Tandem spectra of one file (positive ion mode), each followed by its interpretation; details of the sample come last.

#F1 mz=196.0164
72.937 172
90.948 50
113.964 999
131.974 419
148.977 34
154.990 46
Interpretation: Likely inorganic or metal-containing ion. tR 8.1 min.

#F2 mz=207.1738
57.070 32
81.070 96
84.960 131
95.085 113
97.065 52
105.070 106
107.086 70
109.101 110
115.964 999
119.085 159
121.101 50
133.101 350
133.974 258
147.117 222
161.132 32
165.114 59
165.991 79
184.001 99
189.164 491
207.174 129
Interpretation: C14H23O+; most likely C14H22O as [M+H]+. No structure assigned. tR 8.1 min.
Fragment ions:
- m/z 207.174 C14H23O+ precursor
- m/z 189.164 C14H21+
- m/z 147.117 C11H15+
- m/z 133.101 C10H13+
- m/z 121.101 C9H13+
- m/z 119.085 C9H11+
- m/z 109.101 C8H13+
- m/z 107.086 C8H11+
- m/z 105.070 C8H9+
- m/z 97.065 C6H9O+
- m/z 95.085 C7H11+
- m/z 81.070 C6H9+

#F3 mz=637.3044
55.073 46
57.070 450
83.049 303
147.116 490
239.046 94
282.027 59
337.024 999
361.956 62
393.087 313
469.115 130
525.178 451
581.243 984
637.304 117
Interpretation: Tentative composition C33H51O8P2+. tR 8.1 min.
Possible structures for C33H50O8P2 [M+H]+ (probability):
- CC(C)(C)c1ccc(OP2(=O)OCC3(CO2)COP(=O)(Oc2ccc(C(C)(C)C)cc2C(C)(C)C)OC3)c(C(C)(C)C)c1 0.49
- other 0.51
Fragment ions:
- m/z 637.304 C33H51O8P2+ precursor
- m/z 581.243 C29H43O8P2+
- m/z 525.178 C25H35O8P2+
- m/z 393.087 C15H23O8P2+
- m/z 337.024 C11H15O8P2+
- m/z 239.046 C11H12O4P+
- m/z 147.116 C11H15+
- m/z 83.049 C5H7O+
- m/z 57.070 C4H9+

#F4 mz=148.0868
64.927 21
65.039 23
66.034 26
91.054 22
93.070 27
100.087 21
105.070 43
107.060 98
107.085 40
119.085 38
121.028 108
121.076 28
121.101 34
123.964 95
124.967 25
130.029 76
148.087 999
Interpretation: Tentative composition C8H10N3+. tR 8.2 min.

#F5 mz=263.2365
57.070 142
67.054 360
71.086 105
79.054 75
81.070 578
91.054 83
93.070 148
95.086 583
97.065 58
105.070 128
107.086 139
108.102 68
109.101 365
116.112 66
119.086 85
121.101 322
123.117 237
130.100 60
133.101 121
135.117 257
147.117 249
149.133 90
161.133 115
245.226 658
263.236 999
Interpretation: The ion is C18H31O+. Likely class: Fatty Acyls. tR 8.2 min.
Fragment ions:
- m/z 263.236 C18H31O+ precursor
- m/z 245.226 C18H29+
- m/z 161.133 C12H17+
- m/z 149.133 C11H17+
- m/z 147.117 C11H15+
- m/z 135.117 C10H15+
- m/z 133.101 C10H13+
- m/z 123.117 C9H15+
- m/z 121.101 C9H13+
- m/z 119.086 C9H11+
- m/z 109.101 C8H13+
- m/z 107.086 C8H11+
- m/z 105.070 C8H9+
- m/z 97.065 C6H9O+
- m/z 95.086 C7H11+
- m/z 93.070 C7H9+
- m/z 91.054 C7H7+
- m/z 81.070 C6H9+
- m/z 79.054 C6H7+
- m/z 71.086 C5H11+
- m/z 67.054 C5H7+
- m/z 57.070 C4H9+

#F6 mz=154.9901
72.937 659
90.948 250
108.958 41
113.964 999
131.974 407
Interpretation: Likely inorganic or metal-containing ion. tR 8.2 min.

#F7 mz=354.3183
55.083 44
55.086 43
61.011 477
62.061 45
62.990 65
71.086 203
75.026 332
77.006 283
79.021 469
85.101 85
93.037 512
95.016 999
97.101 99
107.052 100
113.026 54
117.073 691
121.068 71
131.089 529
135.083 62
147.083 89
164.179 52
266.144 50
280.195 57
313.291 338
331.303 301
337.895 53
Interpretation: Low-mass fragments fit 97.101 C7H13+, 85.101 C6H13+, 71.086 C5H11+. tR 8.2 min.

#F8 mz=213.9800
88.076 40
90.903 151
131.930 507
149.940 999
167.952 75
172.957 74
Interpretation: Likely inorganic or metal-containing ion. tR 8.2 min.

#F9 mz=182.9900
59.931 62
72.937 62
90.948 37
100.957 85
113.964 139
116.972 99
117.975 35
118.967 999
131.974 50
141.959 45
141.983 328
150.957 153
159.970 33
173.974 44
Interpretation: Likely inorganic or metal-containing ion. tR 8.2 min.

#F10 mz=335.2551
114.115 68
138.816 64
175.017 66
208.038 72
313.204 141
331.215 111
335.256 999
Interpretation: Tentative composition C17H31N6O+. This scan alone may not settle the call. tR 8.3 min.

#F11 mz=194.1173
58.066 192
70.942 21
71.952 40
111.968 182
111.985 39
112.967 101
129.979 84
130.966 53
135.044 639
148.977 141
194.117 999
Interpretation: Tentatively (4-carboxyphenyl)methyl-trimethylazanium, C[N+](C)(C)Cc1ccc(C(=O)O)cc1 (C11H16NO2, [M]+). tR 8.3 min.
Possible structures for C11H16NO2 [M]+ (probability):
- (4-carboxyphenyl)methyl-trimethylazanium, C[N+](C)(C)Cc1ccc(C(=O)O)cc1 0.53
- other 0.47
Fragment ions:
- m/z 194.117 C11H16NO2+ precursor
- m/z 135.044 C8H7O2+
- m/z 58.066 C3H8N+

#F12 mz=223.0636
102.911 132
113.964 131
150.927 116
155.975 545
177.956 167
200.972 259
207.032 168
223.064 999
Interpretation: Likely metal adduct ion. tR 8.3 min.

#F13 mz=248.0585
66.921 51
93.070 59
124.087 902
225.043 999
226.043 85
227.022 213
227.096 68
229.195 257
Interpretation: Likely siloxane background ion. tR 8.3 min.

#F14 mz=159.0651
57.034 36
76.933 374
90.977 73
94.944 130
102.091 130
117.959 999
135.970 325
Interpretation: Likely inorganic or metal-containing ion. tR 8.4 min.

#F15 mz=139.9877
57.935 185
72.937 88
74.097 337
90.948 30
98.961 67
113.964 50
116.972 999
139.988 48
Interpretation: Likely inorganic or metal-containing ion. This scan alone may not settle the call. tR 8.4 min.

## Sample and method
Source: Mus musculus
Mass spectrometer: Q Exactive
Preparation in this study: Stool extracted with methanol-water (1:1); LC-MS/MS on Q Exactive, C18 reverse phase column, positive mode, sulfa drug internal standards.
Latitude and longitude as deposited: 42.06 N, 87.67 W
Strain: C57BL/6N
Method: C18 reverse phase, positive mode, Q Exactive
Material: stool
Extract: methanol-water (1:1)
Treatment: BBS (control)
Time: post stress
Sleep: sleep deprivation
Dataset: ONR Primary - Stool
Tags: sleep, GNPS, ONR, Stool, Metabolomics
